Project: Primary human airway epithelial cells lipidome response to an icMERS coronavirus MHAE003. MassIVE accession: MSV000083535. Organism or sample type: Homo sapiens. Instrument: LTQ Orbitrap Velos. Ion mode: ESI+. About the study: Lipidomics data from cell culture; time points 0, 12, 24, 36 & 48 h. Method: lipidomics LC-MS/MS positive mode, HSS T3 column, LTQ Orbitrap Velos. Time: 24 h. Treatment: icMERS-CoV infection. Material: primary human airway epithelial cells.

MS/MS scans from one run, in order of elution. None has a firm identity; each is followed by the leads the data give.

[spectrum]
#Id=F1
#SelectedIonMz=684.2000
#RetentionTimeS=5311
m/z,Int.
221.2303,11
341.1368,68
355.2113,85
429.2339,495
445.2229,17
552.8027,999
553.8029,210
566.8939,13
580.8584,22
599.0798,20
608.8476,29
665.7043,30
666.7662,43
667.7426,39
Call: Likely siloxane background ion. This scan alone may not settle the call. Estimated probability 0.93.

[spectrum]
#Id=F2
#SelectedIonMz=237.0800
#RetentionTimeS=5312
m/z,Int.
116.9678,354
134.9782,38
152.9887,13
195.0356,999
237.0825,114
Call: Probably not a sample metabolite as such: calcium adduct ion, CaC8H21O3S+. Estimated probability 0.93.

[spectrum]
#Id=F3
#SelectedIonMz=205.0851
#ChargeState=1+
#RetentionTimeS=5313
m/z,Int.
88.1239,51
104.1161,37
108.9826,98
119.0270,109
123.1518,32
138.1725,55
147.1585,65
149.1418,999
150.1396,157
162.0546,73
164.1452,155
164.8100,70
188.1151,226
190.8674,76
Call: Tentative composition C12H13O3+. This scan alone may not settle the call. Some main peaks are unassigned, so the spectrum may be mixed.

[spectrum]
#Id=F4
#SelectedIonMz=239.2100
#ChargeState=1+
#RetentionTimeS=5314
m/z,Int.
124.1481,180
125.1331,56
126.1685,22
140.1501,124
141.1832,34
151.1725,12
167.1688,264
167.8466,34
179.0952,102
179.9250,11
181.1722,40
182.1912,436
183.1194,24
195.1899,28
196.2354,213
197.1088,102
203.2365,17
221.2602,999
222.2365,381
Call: The ion is C14H27N2O+. This scan alone may not settle the call. Some main peaks are unassigned, so the spectrum may be mixed.

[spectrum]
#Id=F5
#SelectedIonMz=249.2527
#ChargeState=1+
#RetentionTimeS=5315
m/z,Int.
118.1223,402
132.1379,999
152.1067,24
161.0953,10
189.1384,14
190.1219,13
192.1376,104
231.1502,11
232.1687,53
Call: Low-mass fragments fit 132.1379 C7H18NO+, 118.1223 C6H16NO+. Formula: undetermined. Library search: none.

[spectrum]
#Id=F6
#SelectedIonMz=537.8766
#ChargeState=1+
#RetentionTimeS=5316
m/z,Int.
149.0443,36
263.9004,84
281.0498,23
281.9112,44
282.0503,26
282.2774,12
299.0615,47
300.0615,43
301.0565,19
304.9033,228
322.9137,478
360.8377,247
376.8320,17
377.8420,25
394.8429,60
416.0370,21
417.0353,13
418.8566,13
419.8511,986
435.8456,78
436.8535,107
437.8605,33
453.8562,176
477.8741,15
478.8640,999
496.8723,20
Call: Likely inorganic or metal-containing ion. Estimated probability 0.80.

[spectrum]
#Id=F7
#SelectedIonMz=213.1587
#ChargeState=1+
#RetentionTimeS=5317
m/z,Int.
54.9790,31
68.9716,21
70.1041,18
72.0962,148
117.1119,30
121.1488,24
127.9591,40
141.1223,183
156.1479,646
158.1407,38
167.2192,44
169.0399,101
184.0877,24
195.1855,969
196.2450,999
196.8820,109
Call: The ion is C11H21N2O2+. This scan alone may not settle the call. Some main peaks are unassigned, so the spectrum may be mixed.

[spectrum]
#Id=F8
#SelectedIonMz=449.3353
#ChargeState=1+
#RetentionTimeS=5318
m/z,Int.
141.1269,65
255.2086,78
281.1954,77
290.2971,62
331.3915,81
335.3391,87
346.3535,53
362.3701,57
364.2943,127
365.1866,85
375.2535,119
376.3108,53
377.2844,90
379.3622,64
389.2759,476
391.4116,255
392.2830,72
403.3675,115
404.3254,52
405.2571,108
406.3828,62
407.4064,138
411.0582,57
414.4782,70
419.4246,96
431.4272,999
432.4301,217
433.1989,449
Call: Tentative composition C26H45N2O4+. This scan alone may not settle the call. Some main peaks are unassigned, so the spectrum may be mixed.
